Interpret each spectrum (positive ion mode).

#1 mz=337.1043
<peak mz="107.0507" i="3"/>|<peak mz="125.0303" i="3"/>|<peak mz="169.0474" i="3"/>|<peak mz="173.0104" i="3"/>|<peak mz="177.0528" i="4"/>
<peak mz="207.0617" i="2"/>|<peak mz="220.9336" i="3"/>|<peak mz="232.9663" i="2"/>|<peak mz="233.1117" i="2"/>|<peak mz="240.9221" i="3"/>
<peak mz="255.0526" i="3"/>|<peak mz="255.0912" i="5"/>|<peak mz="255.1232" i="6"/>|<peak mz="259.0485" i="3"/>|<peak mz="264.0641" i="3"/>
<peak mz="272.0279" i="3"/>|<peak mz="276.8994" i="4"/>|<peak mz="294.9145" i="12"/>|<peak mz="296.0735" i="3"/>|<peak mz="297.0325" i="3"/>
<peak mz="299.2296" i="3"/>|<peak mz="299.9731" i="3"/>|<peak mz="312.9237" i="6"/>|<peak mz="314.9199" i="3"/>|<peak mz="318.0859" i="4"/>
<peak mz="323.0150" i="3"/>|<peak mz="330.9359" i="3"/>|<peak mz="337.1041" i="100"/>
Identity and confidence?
Tentative composition C20H17O5+. This scan alone may not settle the call. It comes off at 3.1 min.

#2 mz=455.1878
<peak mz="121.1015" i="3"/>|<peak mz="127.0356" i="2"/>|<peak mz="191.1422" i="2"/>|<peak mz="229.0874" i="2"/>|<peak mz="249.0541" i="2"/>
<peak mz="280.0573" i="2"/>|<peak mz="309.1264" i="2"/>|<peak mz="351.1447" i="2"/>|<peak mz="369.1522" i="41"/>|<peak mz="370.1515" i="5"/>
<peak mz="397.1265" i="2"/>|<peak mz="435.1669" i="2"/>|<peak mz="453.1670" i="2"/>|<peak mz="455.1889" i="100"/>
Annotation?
Ion C20H32NaO10+, likely [M+Na]+ of C20H32O10; structure open. This scan alone may not settle the call. Confidence 0.75. It comes off at 3.1 min.
Fragment ions: 455.1889 = C20H32NaO10+ (precursor); 351.1447 = C18H23O7+; 229.0874 = C14H13O3+; 191.1422 = C13H19O+; 127.0356 = C4H8NaO3+; 121.1015 = C9H13+

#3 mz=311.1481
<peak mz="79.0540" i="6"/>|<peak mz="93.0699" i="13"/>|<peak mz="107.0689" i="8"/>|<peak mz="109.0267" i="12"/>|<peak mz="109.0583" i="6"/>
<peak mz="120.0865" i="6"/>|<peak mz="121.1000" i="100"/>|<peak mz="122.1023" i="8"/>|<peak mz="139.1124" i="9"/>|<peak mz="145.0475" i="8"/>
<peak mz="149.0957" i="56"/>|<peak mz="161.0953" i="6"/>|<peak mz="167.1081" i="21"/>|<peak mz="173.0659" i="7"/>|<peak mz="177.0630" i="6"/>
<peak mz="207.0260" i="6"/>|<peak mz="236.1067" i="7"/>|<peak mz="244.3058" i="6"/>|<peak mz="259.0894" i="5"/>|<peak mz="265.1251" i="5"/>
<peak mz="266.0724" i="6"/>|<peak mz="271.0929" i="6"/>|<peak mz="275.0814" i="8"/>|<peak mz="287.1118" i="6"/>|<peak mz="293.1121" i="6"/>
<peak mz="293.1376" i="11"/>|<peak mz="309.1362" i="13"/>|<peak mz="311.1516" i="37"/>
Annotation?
Ion C16H23O6+, likely [M+H]+ of C16H22O6; structure open. Confidence 0.83. It comes off at 3.1 min.
Fragment ions: 311.1516 = C16H23O6+ (precursor); 293.1376 = C16H21O5+; 161.0953 = C11H13O+; 149.0957 = C10H13O+; 139.1124 = C9H15O+; 121.1000 = C9H13+; 107.0689 = C4H11O3+; 93.0699 = C7H9+; 79.0540 = C6H7+

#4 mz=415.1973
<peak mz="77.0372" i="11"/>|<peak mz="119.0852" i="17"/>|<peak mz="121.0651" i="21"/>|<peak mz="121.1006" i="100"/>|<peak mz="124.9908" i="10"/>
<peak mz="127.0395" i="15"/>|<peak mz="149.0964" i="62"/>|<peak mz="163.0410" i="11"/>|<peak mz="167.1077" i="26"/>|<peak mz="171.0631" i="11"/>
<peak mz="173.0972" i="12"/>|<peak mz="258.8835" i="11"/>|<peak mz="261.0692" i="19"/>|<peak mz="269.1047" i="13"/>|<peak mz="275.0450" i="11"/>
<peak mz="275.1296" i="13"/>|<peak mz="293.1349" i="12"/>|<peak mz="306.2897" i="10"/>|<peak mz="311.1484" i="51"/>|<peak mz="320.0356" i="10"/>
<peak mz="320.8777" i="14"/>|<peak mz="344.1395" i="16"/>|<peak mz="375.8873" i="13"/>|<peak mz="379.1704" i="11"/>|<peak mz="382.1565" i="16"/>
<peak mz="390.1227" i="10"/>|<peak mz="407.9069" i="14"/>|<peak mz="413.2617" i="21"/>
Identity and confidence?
Composition C20H31O9+; not identified further. This scan alone may not settle the call. Confidence 0.97. It comes off at 3.1 min.
Fragment ions: 311.1484 = C16H23O6+; 173.0972 = C12H13O+; 167.1077 = C10H15O2+; 149.0964 = C10H13O+; 127.0395 = C6H7O3+; 121.1006 = C9H13+; 121.0651 = C8H9O+; 119.0852 = C9H11+; 77.0372 = C6H5+

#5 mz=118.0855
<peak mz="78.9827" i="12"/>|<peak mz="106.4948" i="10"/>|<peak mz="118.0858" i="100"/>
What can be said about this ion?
Tentative composition C5H12NO2+. This scan alone may not settle the call. It comes off at 3.2 min.

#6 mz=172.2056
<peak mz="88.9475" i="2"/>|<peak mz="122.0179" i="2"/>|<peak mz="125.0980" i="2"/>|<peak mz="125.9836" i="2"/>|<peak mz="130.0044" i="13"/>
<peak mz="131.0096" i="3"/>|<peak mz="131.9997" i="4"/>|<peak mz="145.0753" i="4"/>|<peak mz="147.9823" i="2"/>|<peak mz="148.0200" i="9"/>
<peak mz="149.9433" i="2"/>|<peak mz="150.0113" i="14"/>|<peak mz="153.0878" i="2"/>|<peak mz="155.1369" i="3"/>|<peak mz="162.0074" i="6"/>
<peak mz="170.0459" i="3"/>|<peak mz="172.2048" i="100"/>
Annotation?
Tentative composition C11H26N+. It comes off at 3.2 min.

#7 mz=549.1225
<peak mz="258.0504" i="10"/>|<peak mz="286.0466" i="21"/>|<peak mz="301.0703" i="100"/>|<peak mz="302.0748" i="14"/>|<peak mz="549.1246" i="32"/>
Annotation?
[M+H]+ of C25H24O14; a weak lead is Luteolin 4'-methyl ether 7-(6''-malonylglucoside), COc1ccc(-c2cc(=O)c3c(O)cc(OC4OC(COC(=O)CC(=O)O)C(O)C(O)C4O)cc3o2)cc1O or something close to it. Likely class: Flavonoids. Confidence 0.52. It comes off at 3.3 min.
Possible structures (probability): Luteolin 4'-methyl ether 7-(6''-malonylglucoside), COc1ccc(-c2cc(=O)c3c(O)cc(OC4OC(COC(=O)CC(=O)O)C(O)C(O)C4O)cc3o2)cc1O as [M+H]+ 0.17; Chrysoeriol 7-O-(6''-malonyl-glucoside), COc1cc(-c2cc(=O)c3c(O)cc(OC4OC(COC(=O)CC(=O)O)C(O)C(O)C4O)cc3o2)ccc1O as [M+H]+ 0.06; Peonidin 3-(6''-malonyl-glucoside), COc1cc(-c2[o+]c3cc(O)cc(O)c3cc2OC2OC(COC(=O)CC(=O)O)C(O)C(O)C2O)ccc1O as [M]+ 0.05; something else 0.72
Fragment ions: 549.1246 = C25H25O14+ (precursor); 301.0703 = C16H13O6+

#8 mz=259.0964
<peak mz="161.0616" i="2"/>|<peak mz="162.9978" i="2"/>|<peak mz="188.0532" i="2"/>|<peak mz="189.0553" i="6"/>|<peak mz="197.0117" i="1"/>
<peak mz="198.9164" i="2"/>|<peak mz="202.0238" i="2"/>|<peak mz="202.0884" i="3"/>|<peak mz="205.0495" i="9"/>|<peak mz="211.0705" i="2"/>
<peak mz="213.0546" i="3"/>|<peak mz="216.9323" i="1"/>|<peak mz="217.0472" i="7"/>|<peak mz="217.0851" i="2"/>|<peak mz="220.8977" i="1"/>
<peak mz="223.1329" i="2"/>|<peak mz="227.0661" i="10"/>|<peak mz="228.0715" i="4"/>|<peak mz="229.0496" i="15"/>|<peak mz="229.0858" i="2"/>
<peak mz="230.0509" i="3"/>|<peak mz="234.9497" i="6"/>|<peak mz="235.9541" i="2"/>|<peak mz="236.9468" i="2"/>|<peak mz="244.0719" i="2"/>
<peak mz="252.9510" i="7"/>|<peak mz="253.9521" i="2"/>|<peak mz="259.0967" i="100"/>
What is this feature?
Composition C15H15O4+; not identified further. It comes off at 3.3 min.

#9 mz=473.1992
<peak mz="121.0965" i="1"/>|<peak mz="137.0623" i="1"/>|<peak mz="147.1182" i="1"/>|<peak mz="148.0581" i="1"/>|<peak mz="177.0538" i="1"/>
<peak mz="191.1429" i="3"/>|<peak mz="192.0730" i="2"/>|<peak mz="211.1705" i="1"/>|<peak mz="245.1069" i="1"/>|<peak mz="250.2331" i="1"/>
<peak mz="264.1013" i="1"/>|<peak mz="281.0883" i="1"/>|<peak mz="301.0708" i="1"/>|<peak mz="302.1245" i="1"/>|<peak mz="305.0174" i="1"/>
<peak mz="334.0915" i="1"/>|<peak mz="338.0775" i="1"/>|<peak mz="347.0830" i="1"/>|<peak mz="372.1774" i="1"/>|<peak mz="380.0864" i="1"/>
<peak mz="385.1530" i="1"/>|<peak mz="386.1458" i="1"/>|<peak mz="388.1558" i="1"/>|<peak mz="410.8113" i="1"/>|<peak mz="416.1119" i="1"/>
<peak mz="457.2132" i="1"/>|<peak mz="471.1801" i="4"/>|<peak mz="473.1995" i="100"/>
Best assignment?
Composition C20H34NaO11+; not identified further. Another ion of the same compound would help confirm this. It comes off at 3.3 min.

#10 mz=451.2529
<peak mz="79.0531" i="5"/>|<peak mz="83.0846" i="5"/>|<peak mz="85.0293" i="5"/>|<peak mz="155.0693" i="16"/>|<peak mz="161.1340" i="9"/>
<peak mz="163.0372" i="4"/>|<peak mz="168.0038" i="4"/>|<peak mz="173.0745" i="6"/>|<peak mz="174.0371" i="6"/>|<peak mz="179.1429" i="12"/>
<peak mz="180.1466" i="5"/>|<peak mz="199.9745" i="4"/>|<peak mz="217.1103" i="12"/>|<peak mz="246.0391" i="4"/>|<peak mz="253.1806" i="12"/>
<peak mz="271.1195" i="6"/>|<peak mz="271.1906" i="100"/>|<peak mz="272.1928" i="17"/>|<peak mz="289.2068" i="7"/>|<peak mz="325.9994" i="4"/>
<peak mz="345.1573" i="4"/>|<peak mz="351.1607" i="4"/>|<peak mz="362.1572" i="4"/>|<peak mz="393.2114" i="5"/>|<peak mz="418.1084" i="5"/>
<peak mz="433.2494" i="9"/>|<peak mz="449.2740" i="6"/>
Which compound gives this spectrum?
Tentative composition C21H39O10+. Confidence 0.58. It comes off at 3.3 min.
Possible structures for C21H38O10 [M+H]+ (probability): Atractyloside B, CC(C)(OC1OC(CO)C(O)C(O)C1O)C1CCC(O)(CO)C2CC(O)C(C)(O)C2C1 0.20; something else 0.80
Fragment ions: 393.2114 = C18H33O9+; 271.1906 = C15H27O4+; 253.1806 = C15H25O3+; 179.1429 = C12H19O+; 155.0693 = C8H11O3+; 85.0293 = C4H5O2+; 83.0846 = C6H11+; 79.0531 = C6H7+

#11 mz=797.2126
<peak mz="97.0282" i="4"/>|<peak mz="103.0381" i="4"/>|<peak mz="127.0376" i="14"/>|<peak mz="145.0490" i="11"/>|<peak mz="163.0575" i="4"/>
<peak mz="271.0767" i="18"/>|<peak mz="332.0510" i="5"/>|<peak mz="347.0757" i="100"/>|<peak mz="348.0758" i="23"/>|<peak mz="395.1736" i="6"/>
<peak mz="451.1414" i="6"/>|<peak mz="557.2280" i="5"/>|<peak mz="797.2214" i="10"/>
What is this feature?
Ion C35H41O21+, likely [M+H]+ of C35H40O21; structure open. Confidence 0.85. It comes off at 3.3 min.
Fragment ions: 797.2214 = C35H41O21+ (precursor); 347.0757 = C17H15O8+; 271.0767 = C19H11O2+; 145.0490 = C6H9O4+; 127.0376 = C6H7O3+; 103.0381 = C4H7O3+; 97.0282 = C5H5O2+

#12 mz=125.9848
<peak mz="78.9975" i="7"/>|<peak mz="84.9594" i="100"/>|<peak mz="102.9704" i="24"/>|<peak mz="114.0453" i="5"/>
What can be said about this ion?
Reads as calcium adduct ion (CaC3H4NO2+). Confidence 0.89. It comes off at 3.4 min.

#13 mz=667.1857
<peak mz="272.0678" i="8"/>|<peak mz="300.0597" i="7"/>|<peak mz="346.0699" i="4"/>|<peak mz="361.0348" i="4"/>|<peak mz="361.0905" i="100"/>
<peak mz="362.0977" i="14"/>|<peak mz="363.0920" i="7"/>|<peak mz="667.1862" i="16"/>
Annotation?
[M+H]+ of C30H34O17; a weak lead is COc1cc(-c2cc(=O)c3c(O)c(OC)c(O)c(OC)c3o2)ccc1OC1OC(COC(=O)CC(C)(O)CC(=O)O)C(O)C(O)C1O or something close to it. Likely class: Flavonoids. Confidence 0.52. It comes off at 3.6 min.
Possible structures for C30H34O17 [M+H]+ (probability): COc1cc(-c2cc(=O)c3c(O)c(OC)c(OC4OC(COC(=O)CC(C)(O)CC(=O)O)C(O)C(O)C4O)c(OC)c3o2)ccc1O 0.13; COc1cc(-c2cc(=O)c3c(O)c(OC)c(O)c(OC)c3o2)ccc1OC1OC(COC(=O)CC(C)(O)CC(=O)O)C(O)C(O)C1O 0.09; COc1cc(-c2cc(=O)c3c(O)c(OC)c(OC4OC(COC(=O)CC(C)(O)CC(=O)O)C(O)C(O)C4O)cc3o2)cc(OC)c1O (in silico) 0.07; something else 0.71
Fragment ions: 667.1862 = C30H35O17+ (precursor); 361.0905 = C18H17O8+

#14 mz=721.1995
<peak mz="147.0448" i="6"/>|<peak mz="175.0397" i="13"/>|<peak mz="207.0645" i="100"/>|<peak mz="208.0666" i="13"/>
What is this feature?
Tentative composition C33H37O18+. Confidence 0.67. It comes off at 3.6 min.
Fragment ions: 207.0645 = C11H11O4+; 175.0397 = C10H7O3+; 147.0448 = C9H7O2+

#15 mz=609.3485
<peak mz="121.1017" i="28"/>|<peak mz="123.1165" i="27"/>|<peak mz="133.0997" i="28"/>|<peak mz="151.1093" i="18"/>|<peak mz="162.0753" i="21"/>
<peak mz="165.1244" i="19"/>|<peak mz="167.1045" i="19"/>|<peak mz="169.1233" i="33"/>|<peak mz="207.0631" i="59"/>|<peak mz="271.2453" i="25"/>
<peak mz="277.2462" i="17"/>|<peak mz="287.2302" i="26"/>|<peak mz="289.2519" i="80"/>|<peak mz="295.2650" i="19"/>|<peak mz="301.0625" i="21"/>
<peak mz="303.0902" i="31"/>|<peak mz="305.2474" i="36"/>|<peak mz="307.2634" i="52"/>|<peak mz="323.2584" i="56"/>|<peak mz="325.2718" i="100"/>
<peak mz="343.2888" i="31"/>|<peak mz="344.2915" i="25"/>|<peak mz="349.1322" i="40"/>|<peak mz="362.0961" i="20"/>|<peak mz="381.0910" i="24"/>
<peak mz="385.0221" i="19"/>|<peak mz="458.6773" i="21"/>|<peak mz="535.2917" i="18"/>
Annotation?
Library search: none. No formula scored well. Fragments with one fitting formula: 169.1233 C10H17O2+, 123.1165 C9H15+, 121.1017 C9H13+. It comes off at 3.6 min.

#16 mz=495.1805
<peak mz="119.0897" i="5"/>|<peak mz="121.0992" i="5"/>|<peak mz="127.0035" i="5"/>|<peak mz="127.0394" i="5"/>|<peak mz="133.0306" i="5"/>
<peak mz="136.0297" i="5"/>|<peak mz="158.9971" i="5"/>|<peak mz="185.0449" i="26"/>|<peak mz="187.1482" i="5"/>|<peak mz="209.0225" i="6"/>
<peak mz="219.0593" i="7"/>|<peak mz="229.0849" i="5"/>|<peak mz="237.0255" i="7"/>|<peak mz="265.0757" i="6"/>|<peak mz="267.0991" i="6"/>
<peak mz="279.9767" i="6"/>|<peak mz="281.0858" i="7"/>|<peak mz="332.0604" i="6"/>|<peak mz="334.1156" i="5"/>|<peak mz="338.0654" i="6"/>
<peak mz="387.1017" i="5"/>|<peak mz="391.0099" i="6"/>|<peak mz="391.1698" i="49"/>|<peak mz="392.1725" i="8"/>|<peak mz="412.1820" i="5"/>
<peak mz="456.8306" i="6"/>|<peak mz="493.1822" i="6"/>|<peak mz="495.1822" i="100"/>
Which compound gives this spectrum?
Tentative composition C22H32NaO11+. This scan alone may not settle the call. Confidence 0.78. It comes off at 3.6 min.
Fragment ions: 495.1822 = C22H32NaO11+ (precursor); 391.1698 = C19H28NaO7+; 237.0255 = C7H9O9+; 187.1482 = C14H19+; 185.0449 = C8H9O5+; 127.0394 = C6H7O3+; 127.0035 = C5H3O4+

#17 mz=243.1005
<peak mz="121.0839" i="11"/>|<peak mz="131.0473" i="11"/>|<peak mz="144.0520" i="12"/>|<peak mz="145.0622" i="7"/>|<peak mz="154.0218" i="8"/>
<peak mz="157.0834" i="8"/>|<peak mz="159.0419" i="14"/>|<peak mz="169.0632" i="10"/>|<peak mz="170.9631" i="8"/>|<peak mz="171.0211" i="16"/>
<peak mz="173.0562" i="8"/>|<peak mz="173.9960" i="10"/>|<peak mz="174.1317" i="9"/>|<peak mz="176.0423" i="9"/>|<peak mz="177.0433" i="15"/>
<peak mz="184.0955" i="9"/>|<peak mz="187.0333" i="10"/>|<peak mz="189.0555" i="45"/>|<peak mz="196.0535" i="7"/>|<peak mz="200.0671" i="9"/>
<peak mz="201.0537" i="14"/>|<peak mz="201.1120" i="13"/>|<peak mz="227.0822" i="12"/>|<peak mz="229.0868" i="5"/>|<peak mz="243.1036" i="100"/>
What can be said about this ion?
Tentative composition C15H15O3+. It comes off at 3.7 min.

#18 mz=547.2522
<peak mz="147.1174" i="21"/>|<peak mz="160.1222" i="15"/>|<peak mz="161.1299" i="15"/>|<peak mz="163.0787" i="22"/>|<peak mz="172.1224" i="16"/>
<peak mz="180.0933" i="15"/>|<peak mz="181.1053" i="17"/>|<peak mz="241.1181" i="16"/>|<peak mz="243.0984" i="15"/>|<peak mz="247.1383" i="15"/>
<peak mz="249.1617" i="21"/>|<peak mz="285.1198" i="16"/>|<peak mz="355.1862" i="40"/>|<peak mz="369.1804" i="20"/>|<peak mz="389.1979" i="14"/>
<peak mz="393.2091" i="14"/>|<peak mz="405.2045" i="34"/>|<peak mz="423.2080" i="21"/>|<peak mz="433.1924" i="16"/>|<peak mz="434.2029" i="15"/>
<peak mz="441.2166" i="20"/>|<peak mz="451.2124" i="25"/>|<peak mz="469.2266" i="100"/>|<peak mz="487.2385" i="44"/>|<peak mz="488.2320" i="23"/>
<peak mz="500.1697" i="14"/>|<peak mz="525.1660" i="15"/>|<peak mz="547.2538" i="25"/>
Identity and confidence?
Tentative composition C29H39O10+. This scan alone may not settle the call. Some main peaks are unassigned, so the spectrum may be mixed. It comes off at 3.7 min.

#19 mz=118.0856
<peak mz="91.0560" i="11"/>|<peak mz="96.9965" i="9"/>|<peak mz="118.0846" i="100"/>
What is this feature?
Composition C5H12NO2+; not identified further. This scan alone may not settle the call. It comes off at 3.8 min.

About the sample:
Sample origin: Citrus sinensis
Acquired on: maXis 4G
Preparation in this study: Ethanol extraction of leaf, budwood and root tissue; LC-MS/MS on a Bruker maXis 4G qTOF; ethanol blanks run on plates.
Extract: ethanol
Setting: orchard grove
Disease rating: 3
Material: Leaf
Genotype: rootstock Swingle
Strain: Valencia scion
Title: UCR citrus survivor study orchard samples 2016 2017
